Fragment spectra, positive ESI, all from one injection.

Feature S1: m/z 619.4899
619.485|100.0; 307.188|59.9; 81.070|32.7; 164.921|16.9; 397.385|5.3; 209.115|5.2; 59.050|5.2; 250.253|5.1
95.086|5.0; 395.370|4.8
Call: Fragments with one fitting formula: 95.086 C7H11+, 81.070 C6H9+, 59.050 C3H7O+. No formula scored well. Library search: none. tR 7.2 min.

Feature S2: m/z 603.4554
603.460|100.0 [precursor]; 319.188|58.1 [C17H28NaO4+]; 305.172|31.6 [C16H26NaO4+]; 59.050|13.6 [C3H7O+]; 87.044|8.9 [C4H7O2+]; 95.086|8.7 [C7H11+]; 291.157|7.8 [C15H24NaO4+]; 109.101|7.2 [C8H13+]
57.070|3.0 [C4H9+]; 105.070|2.9 [C8H9+]
Call: Ion C35H64NaO6+, likely [M+Na]+ of C35H64O6; structure open. tR 7.2 min.

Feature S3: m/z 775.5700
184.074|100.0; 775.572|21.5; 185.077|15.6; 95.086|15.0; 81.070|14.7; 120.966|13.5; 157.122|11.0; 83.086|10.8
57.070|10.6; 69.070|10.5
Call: Fragments with one fitting formula: 157.122 C9H17O2+, 95.086 C7H11+, 83.086 C6H11+, 81.070 C6H9+, 69.070 C5H9+, 57.070 C4H9+. No formula scored well. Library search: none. tR 7.2 min.

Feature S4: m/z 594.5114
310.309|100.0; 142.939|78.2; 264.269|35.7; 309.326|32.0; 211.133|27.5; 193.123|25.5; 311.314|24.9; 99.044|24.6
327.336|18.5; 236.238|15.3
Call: Fragments with one fitting formula: 99.044 C5H7O2+. No formula scored well. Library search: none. tR 7.2 min.

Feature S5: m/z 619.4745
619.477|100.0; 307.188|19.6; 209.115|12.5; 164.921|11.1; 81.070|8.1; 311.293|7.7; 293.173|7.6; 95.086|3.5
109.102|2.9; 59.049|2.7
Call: Fragments with one fitting formula: 109.102 C8H13+, 95.086 C7H11+, 81.070 C6H9+, 59.049 C3H7O+. No formula scored well. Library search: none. tR 7.2 min.

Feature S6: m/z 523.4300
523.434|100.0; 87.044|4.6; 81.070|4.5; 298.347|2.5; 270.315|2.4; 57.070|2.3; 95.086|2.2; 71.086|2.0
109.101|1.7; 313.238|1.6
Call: Fragments with one fitting formula: 109.101 C8H13+, 95.086 C7H11+, 87.044 C4H7O2+, 81.070 C6H9+, 71.086 C5H11+, 57.070 C4H9+. No formula scored well. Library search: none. tR 7.2 min.

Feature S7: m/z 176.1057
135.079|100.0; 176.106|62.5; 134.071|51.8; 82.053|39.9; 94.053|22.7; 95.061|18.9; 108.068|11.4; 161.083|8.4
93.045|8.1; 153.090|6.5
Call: Fragments with one fitting formula: 134.071 C7H8N3+. No formula scored well. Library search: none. tR 7.2 min.

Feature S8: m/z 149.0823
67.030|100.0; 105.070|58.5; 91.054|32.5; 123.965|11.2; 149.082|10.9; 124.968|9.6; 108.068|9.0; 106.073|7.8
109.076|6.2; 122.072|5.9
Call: Ion formula C7H9N4+; adduct and structure open. tR 7.2 min.

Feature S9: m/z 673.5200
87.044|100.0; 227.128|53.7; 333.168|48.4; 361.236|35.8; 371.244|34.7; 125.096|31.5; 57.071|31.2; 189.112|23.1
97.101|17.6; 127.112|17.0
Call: Fragments with one fitting formula: 127.112 C8H15O+, 97.101 C7H13+, 87.044 C4H7O2+, 57.071 C4H9+. No formula scored well. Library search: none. tR 7.2 min.

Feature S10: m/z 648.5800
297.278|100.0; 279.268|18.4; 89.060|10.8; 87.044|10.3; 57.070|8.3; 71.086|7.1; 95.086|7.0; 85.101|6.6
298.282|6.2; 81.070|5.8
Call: Fragments with one fitting formula: 95.086 C7H11+, 89.060 C4H9O2+, 87.044 C4H7O2+, 85.101 C6H13+, 81.070 C6H9+, 71.086 C5H11+, 57.070 C4H9+. No formula scored well. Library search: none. tR 7.2 min.

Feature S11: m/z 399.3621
399.363|100.0 [precursor]; 109.065|63.0 [C7H9O+]; 97.065|59.1 [C6H9O+]; 95.085|18.2 [C7H11+]; 109.101|17.6 [C8H13+]; 163.148|15.1 [C12H19+]; 81.070|14.5 [C6H9+]; 135.117|14.4 [C10H15+]
73.029|13.8; 123.080|11.7
Call: Tentatively campest-4-en-3-one, CC(C)C(C)CCC(C)C1CCC2C3CCC4=CC(=O)CCC4(C)C3CCC12C (C28H46O, [M+H]+). Likely class: Steroids and steroid derivatives. tR 7.2 min.
Ranked candidates for C28H46O [M+H]+: campest-4-en-3-one, CC(C)C(C)CCC(C)C1CCC2C3CCC4=CC(=O)CCC4(C)C3CCC12C: 0.67; CCC(C)CCCC(C)C1CCC2C3CCC4=CC(=O)CCC4(C)C3CCC12C: 0.03; none of these: 0.30

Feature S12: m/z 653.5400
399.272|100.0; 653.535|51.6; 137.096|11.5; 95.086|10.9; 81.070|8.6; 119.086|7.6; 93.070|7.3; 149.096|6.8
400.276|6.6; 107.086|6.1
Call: Fragments with one fitting formula: 149.096 C10H13O+, 137.096 C9H13O+, 119.086 C9H11+, 107.086 C8H11+, 95.086 C7H11+, 93.070 C7H9+, 81.070 C6H9+. No formula scored well. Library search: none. tR 7.2 min.

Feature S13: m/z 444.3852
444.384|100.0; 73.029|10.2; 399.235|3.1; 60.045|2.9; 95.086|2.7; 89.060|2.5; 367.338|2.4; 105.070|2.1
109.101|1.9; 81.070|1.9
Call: Fragments with one fitting formula: 109.101 C8H13+, 105.070 C8H9+, 95.086 C7H11+, 89.060 C4H9O2+, 81.070 C6H9+, 73.029 C3H5O2+, 60.045 C2H6NO+. Commonly read as 89.060 (polyethylene glycol unit), though other structures fit. No formula scored well. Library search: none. tR 7.2 min.

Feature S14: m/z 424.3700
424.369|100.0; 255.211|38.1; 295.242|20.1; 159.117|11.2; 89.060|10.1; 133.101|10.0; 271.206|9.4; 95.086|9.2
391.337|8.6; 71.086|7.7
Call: Fragments with one fitting formula: 159.117 C12H15+, 95.086 C7H11+, 89.060 C4H9O2+, 71.086 C5H11+. Commonly read as 89.060 (polyethylene glycol unit), though other structures fit. No formula scored well. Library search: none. tR 7.2 min.

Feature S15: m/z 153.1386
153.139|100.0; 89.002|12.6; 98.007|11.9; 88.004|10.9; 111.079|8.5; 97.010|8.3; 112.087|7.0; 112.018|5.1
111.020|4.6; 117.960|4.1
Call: Ion formula C9H17N2+; adduct and structure open. This ion alone may not settle the call. tR 7.2 min.

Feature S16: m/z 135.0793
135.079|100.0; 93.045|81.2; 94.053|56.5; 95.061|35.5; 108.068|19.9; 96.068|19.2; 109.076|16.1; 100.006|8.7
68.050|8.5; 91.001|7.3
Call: Neutral losses: HCN to 108.068. Fragments with one fitting formula: 95.061 C5H7N2+, 93.045 C5H5N2+, 68.050 C4H6N+. No formula scored well. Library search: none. tR 7.3 min.

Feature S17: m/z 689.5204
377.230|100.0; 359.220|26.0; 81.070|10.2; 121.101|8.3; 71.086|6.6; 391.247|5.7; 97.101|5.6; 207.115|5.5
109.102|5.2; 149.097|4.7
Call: Fragments with one fitting formula: 109.102 C8H13+, 97.101 C7H13+, 81.070 C6H9+, 71.086 C5H11+. Formula candidates: C39H69N4O6+ (87% of fragment height). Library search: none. tR 7.3 min.

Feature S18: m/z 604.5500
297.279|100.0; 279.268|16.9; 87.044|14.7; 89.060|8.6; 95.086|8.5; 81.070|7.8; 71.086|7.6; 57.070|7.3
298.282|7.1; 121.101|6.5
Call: Formula candidates: C35H74NO6+ (95% of fragment height). The first would be C35H70O6 as [M+NH4]+. Under C35H74NO6+: peaks explained: 297.279 C19H37O2+, 279.268 C19H35O+, 95.086 C7H11+, 87.044 C4H7O2+, 81.070 C6H9+, 71.086 C5H11+, 57.070 C4H9+. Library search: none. tR 7.3 min.

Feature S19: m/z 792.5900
792.594|100.0 [precursor]; 86.097|35.2 [C5H12N+]; 146.982|34.7; 81.070|33.5 [C6H9+]; 95.086|32.8 [C7H11+]; 184.073|31.1 [C5H15NO4P+]; 97.101|23.0 [C7H13+]; 57.070|22.9 [C4H9+]
71.086|21.2 [C5H11+]; 69.070|13.1 [C5H9+]
Call: Best ion formula, uncertain: C46H83NO7P+. tR 7.3 min.

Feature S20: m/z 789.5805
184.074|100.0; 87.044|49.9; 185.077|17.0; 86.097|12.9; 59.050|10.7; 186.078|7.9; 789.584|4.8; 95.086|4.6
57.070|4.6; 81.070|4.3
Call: Fragments with one fitting formula: 87.044 C4H7O2+, 86.097 C5H12N+, 59.050 C3H7O+. No formula scored well. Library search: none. tR 7.3 min.

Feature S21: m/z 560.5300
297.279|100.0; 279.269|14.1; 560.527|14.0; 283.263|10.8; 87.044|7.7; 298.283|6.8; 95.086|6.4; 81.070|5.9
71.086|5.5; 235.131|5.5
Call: Fragments with one fitting formula: 95.086 C7H11+, 87.044 C4H7O2+, 81.070 C6H9+, 71.086 C5H11+. No formula scored well. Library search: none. tR 7.3 min.

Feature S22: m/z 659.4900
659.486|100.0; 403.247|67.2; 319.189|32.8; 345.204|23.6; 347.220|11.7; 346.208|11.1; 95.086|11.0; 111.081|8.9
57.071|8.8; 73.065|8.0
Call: Fragments with one fitting formula: 111.081 C7H11O+, 95.086 C7H11+, 73.065 C4H9O+, 57.071 C4H9+. No formula scored well. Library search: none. tR 7.3 min.

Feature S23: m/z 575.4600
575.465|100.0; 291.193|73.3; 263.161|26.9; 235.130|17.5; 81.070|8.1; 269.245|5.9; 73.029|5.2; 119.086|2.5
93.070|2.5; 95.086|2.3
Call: Fragments with one fitting formula: 81.070 C6H9+, 73.029 C3H5O2+. No formula scored well. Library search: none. tR 7.3 min.

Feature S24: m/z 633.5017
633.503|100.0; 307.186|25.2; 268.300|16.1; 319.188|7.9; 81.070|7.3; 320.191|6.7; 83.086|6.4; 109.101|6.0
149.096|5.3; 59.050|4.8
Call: Fragments with one fitting formula: 149.096 C10H13O+, 109.101 C8H13+, 83.086 C6H11+, 81.070 C6H9+, 59.050 C3H7O+. No formula scored well. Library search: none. tR 7.3 min.

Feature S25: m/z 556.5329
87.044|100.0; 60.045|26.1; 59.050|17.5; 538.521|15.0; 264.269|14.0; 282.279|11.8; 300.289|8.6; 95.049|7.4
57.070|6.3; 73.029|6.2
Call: Fragments with one fitting formula: 95.049 C6H7O+, 87.044 C4H7O2+, 73.029 C3H5O2+, 60.045 C2H6NO+, 59.050 C3H7O+, 57.070 C4H9+. No formula scored well. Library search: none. tR 7.3 min.

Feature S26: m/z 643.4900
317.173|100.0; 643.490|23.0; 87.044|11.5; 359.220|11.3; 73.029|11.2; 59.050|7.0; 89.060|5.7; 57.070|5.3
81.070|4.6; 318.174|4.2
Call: Fragments with one fitting formula: 89.060 C4H9O2+, 87.044 C4H7O2+, 73.029 C3H5O2+, 59.050 C3H7O+, 57.070 C4H9+. No formula scored well. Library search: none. tR 7.4 min.

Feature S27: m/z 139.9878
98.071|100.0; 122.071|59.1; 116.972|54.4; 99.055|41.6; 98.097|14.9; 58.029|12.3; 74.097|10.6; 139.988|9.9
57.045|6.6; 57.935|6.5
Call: Reads as inorganic or metal-containing ion. This scan alone may not settle the call. tR 7.4 min.

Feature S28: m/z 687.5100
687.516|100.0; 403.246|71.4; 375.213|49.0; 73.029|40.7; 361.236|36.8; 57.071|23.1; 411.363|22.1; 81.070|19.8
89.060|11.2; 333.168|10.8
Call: Fragments with one fitting formula: 89.060 C4H9O2+, 81.070 C6H9+, 73.029 C3H5O2+, 57.071 C4H9+. Commonly read as 89.060 (polyethylene glycol unit), though other structures fit. No formula scored well. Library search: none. tR 7.4 min.

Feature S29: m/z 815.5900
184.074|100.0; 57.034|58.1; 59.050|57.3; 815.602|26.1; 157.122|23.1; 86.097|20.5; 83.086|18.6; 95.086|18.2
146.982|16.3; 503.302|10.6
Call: Fragments with one fitting formula: 95.086 C7H11+, 86.097 C5H12N+, 83.086 C6H11+, 59.050 C3H7O+, 57.034 C3H5O+. No formula scored well. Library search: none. tR 7.4 min.

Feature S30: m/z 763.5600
184.074|100.0 [C5H15NO4P+]; 763.565|59.3 [precursor]; 353.193|36.5; 185.077|17.9; 146.982|17.1; 95.086|16.3 [C7H11+]; 86.097|16.1 [C5H12N+]; 81.070|14.5 [C6H9+]
186.078|13.3; 109.101|11.5 [C8H13+]
Call: Best ion formula, uncertain: C40H80N2O9P+. tR 7.4 min.

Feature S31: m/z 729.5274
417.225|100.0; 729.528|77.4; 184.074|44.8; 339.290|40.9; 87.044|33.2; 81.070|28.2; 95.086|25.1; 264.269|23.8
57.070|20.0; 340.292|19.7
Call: Fragments with one fitting formula: 95.086 C7H11+, 87.044 C4H7O2+, 81.070 C6H9+, 57.070 C4H9+. No formula scored well. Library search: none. tR 7.4 min.

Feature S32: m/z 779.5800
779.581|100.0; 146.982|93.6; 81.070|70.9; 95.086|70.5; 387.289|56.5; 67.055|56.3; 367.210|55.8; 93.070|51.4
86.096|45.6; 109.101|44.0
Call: Fragments with one fitting formula: 109.101 C8H13+, 95.086 C7H11+, 93.070 C7H9+, 86.096 C5H12N+, 81.070 C6H9+, 67.055 C5H7+. No formula scored well. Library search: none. tR 7.4 min.

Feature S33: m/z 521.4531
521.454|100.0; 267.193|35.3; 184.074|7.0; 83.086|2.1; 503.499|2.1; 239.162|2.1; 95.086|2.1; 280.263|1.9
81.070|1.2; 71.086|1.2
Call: Fragments with one fitting formula: 95.086 C7H11+, 83.086 C6H11+. No formula scored well. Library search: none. tR 7.4 min.

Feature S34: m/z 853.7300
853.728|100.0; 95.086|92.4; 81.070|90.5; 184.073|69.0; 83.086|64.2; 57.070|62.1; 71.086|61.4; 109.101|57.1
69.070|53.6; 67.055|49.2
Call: Fragments with one fitting formula: 109.101 C8H13+, 95.086 C7H11+, 83.086 C6H11+, 81.070 C6H9+, 71.086 C5H11+, 69.070 C5H9+, 67.055 C5H7+, 57.070 C4H9+. No formula scored well. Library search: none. tR 7.4 min.

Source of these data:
Organism: Homo sapiens
Mass spectrometer: Q Exactive
Method: C18 positive ESI, Q Exactive
Material: oral cavity
Extract: ethanol-water (9:1)
Clinical group: healthy
Title: Amerindians UrbanizationGradient
